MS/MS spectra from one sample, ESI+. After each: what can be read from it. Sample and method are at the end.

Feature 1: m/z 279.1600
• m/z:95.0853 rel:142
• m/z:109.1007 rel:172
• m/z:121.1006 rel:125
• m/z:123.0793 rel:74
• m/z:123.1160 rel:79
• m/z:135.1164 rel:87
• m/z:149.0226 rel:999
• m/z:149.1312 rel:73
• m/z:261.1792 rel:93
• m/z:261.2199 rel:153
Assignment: Fragments with one fitting formula: 121.1006 C9H13+, 109.1007 C8H13+, 95.0853 C7H11+. It comes off at 18.1 min.

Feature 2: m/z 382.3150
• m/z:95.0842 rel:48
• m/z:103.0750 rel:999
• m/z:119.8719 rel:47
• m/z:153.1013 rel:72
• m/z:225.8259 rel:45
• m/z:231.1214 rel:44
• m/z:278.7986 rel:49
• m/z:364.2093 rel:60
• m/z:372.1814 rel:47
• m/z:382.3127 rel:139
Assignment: Fragments with one fitting formula: 103.0750 C5H11O2+. It comes off at 18.8 min.

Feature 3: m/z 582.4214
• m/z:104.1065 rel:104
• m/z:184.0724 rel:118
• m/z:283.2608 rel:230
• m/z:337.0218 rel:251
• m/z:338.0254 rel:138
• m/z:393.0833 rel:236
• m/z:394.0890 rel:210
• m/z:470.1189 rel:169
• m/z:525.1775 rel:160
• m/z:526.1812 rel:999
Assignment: Fragments with one fitting formula: 104.1065 C5H14NO+. It comes off at 21.0 min.

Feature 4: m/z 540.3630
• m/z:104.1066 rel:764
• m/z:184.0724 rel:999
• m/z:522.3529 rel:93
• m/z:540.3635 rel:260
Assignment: C26H55NO8P+; most likely C26H54NO8P as [M+H]+. No structure assigned. Class: Glycerophospholipids. (p = 0.91). It comes off at 17.2 min.

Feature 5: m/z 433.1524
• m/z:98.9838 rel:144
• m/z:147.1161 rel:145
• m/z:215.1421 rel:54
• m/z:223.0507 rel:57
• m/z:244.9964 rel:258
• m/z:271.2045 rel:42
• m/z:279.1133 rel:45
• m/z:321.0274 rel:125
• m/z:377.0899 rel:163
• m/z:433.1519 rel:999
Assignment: Neutral losses: C4H8 to 377.0899. Fragments with one fitting formula: 147.1161 C11H15+. It comes off at 17.4 min.

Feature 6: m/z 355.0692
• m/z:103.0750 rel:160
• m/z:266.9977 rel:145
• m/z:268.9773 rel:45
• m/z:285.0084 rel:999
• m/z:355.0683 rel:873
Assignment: Reads as siloxane background ion. (p = 0.95). It comes off at 18.9 min.

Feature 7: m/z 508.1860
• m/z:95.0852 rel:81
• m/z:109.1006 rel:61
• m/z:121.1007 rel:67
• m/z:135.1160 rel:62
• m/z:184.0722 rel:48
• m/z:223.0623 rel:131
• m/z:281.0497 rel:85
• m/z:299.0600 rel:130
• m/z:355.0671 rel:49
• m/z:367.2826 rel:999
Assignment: Reads as siloxane background ion. (p = 0.95). It comes off at 17.5 min.

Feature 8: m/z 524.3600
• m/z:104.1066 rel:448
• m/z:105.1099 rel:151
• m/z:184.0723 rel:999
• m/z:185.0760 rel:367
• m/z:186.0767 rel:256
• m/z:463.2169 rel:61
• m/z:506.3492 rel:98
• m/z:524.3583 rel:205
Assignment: Best ion formula, uncertain: C26H53NO7P+. The selected precursor is its M+2 isotope peak. (p = 0.67). It comes off at 17.1 min.

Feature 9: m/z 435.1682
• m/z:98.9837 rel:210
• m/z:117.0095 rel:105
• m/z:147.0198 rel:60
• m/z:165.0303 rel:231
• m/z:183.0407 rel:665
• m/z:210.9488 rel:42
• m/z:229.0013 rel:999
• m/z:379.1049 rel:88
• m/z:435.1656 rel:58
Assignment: C19H33O7P2+; most likely C19H32O7P2 as [M+H]+. No structure assigned. (p = 0.81). It comes off at 17.0 min.
Structure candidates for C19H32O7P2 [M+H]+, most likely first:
- CC(C)(C)c1ccc(OP2OCC(CO)(COP(O)O)CO2)c(C(C)(C)C)c1 (in silico): 18%
- none of these: 82%

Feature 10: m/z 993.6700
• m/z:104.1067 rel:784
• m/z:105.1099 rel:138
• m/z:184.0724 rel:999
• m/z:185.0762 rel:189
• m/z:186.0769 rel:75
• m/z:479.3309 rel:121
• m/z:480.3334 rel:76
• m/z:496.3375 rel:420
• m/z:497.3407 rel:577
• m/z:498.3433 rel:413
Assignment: Best ion formula, uncertain: C48H101N2O14P2+. The selected precursor is its M+2 isotope peak. (p = 0.63). It comes off at 15.9 min.

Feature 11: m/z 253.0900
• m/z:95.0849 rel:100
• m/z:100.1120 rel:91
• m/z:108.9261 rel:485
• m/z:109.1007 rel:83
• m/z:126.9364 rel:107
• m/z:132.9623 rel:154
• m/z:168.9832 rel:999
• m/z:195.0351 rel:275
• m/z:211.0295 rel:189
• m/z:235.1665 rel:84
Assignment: Fragments with one fitting formula: 109.1007 C8H13+, 95.0849 C7H11+. It comes off at 18.8 min.

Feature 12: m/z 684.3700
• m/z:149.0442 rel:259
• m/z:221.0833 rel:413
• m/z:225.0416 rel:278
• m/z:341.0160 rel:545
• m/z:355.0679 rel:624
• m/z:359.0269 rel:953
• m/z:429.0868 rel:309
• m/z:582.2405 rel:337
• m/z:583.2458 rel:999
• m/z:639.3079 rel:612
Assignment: Reads as siloxane background ion. (p = 0.95). It comes off at 19.4 min.

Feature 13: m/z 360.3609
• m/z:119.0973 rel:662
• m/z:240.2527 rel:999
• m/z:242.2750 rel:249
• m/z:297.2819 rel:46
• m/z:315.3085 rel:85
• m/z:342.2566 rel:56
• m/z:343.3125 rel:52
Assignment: Composition C25H46N+; not identified further. A better scan would help confirm this. Much of the strong signal is not assigned to this ion. It comes off at 19.2 min.

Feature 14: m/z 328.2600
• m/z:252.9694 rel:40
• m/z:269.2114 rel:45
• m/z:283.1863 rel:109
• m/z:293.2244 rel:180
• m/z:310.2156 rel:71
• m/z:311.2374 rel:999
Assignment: Neutral losses: H2O + NH3 to 293.2244. Best ion formula, uncertain: C22H34NO+. A better scan would help confirm this. It comes off at 17.4 min.

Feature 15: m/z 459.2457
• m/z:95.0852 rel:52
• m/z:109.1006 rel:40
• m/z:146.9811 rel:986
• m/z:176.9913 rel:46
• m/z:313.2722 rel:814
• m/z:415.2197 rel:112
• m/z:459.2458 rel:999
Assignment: [M+Na]+ of C21H41O7P; a weak lead is C=COP(=O)(O)OCC(O)COC(=O)CCCCCCCCCCCCCCC or something close to it. Class: Glycerophospholipids. (p = 0.51). It comes off at 16.2 min.
Structure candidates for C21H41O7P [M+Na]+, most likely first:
- C=COP(=O)(O)OCC(O)COC(=O)CCCCCCCCCCCCCCC: 25%
- CCCCCCCCCCCCCCCC(=O)OCC(O)COP1(=O)OCCO1 (in silico): 10%
- none of these: 65%

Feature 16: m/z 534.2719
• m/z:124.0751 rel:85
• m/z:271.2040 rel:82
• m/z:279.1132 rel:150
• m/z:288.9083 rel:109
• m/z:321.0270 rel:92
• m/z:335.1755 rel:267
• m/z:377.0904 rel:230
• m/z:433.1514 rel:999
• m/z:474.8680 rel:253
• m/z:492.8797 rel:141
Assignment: Fragments with one fitting formula: 124.0751 C7H10NO+. It comes off at 17.5 min.

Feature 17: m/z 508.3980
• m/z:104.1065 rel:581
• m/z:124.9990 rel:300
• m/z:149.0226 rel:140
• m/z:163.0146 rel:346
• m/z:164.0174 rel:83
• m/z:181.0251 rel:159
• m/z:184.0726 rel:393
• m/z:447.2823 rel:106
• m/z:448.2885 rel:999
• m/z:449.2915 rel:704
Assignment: Fragments with one fitting formula: 104.1065 C5H14NO+. It comes off at 21.6 min.

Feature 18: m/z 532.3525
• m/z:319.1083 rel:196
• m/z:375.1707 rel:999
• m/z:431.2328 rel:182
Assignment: Tentative formulas, best first: C31H51NO4P+, score 0.30. It comes off at 16.3 min.

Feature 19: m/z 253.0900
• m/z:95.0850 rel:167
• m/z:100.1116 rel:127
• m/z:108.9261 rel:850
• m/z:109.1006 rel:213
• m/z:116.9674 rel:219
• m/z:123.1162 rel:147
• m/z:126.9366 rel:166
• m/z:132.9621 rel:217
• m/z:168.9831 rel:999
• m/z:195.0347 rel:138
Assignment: Fragments with one fitting formula: 123.1162 C9H15+, 109.1006 C8H13+, 95.0850 C7H11+. It comes off at 16.6 min.

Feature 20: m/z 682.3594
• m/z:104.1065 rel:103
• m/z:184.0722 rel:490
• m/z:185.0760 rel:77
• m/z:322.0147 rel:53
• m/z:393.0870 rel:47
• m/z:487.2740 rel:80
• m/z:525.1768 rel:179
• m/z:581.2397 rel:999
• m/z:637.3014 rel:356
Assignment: Neutral losses: C2H7N to 637.3014. Fragments with one fitting formula: 104.1065 C5H14NO+. It comes off at 21.5 min.

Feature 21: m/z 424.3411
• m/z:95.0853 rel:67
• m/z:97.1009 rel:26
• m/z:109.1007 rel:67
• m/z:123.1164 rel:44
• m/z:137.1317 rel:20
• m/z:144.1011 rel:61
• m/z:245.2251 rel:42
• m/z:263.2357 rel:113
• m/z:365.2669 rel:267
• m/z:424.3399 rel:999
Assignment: Main product ions: 365.2669 C22H37O4+, 263.2357 C18H31O+, 95.0853 C7H11+. Best ion formula, uncertain: C25H46NO4+. Class: Fatty Acyls. (p = 0.69). It comes off at 16.9 min.

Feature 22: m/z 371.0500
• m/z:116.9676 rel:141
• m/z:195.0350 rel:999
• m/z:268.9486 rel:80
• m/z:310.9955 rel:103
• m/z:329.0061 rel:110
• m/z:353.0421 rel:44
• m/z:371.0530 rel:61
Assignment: Tentative formulas, best first: C15H16FN2O4S2+, score 0.36. It comes off at 21.4 min.

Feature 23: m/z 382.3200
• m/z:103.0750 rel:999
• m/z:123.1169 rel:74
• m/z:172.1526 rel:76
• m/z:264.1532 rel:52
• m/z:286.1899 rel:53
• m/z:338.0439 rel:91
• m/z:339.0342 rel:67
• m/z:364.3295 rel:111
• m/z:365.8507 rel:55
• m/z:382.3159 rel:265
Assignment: Fragments with one fitting formula: 123.1169 C9H15+, 103.0750 C5H11O2+. It comes off at 16.7 min.

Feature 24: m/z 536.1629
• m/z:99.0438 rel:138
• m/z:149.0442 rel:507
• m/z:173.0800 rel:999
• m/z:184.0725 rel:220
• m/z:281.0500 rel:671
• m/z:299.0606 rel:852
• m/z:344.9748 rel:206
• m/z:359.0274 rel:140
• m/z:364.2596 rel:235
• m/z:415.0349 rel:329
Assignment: Fragments with one fitting formula: 99.0438 C5H7O2+. It comes off at 18.5 min.

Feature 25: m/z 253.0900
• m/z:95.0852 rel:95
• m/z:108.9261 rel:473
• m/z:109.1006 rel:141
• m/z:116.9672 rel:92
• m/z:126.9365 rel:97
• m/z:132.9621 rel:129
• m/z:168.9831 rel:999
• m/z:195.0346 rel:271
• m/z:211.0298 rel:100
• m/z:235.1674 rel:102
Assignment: Fragments with one fitting formula: 109.1006 C8H13+, 95.0852 C7H11+. It comes off at 17.7 min.

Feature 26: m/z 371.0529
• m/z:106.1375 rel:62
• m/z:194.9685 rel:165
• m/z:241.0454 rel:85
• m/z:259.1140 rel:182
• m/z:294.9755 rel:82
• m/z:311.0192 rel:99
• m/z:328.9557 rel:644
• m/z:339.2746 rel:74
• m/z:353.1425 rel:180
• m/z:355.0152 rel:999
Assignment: Reads as metal adduct ion. A better scan would help confirm this. (p = 0.76). It comes off at 17.9 min.

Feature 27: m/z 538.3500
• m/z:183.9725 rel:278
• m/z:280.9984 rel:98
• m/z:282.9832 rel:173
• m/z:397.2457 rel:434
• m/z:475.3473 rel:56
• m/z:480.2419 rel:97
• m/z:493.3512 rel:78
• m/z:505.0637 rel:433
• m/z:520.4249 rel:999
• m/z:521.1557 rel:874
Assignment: Composition C26H53NO8P+; not identified further. A better scan would help confirm this. Much of the strong signal is not assigned to this ion. It comes off at 17.3 min.

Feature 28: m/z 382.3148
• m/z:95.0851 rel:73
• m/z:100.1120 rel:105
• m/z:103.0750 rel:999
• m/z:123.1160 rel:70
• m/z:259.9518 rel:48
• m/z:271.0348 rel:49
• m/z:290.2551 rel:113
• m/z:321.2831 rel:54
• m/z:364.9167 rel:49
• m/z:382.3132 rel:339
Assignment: Fragments with one fitting formula: 103.0750 C5H11O2+, 100.1120 C6H14N+, 95.0851 C7H11+. It comes off at 20.8 min.

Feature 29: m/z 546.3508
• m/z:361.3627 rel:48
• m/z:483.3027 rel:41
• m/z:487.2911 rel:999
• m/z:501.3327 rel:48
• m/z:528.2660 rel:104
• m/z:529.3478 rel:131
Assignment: Composition C26H54NNaO7P+; not identified further. A better scan would help confirm this. Much of the strong signal is not assigned to this ion. It comes off at 22.0 min.

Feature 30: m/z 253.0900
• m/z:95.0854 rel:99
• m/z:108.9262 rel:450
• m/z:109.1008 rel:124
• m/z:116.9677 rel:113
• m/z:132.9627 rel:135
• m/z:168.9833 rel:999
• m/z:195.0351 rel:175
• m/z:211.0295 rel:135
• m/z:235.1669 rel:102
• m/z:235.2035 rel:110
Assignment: Fragments with one fitting formula: 109.1008 C8H13+, 95.0854 C7H11+. It comes off at 20.8 min.

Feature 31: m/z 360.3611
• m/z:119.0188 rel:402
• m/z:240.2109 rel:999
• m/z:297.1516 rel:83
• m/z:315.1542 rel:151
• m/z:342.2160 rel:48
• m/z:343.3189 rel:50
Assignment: Composition C25H46N+; not identified further. A better scan would help confirm this. Much of the strong signal is not assigned to this ion. It comes off at 18.0 min.

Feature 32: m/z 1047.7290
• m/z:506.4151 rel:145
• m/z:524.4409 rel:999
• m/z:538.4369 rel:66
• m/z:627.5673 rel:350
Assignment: Composition C52H109N2O14P2+; not identified further. A better scan would help confirm this. Much of the strong signal is not assigned to this ion. It comes off at 21.2 min.

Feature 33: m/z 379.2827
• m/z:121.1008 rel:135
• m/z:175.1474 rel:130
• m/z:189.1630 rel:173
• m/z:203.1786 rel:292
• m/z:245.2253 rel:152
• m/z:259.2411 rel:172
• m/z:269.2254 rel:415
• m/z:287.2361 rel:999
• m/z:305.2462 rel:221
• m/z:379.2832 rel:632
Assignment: C23H39O4+; most likely C23H38O4 as [M+H]+. No structure assigned. Class: Glycerolipids. (p = 1.00). It comes off at 18.2 min.

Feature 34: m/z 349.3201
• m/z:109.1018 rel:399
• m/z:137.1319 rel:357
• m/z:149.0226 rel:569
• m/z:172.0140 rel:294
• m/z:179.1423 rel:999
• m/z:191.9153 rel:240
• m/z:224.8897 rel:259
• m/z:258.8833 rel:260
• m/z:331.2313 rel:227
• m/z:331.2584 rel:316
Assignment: Best ion formula, uncertain: C22H41N2O+. It comes off at 18.0 min.

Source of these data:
Source: Mus musculus
Mass spectrometer: LTQ Orbitrap Velos
Run details: method: lipidomics LC-MS/MS positive mode, LTQ Orbitrap Velos; time: 4 days; material: lung
Project: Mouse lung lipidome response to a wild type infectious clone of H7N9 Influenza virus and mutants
Tags: omics, lipidomics, H7N9
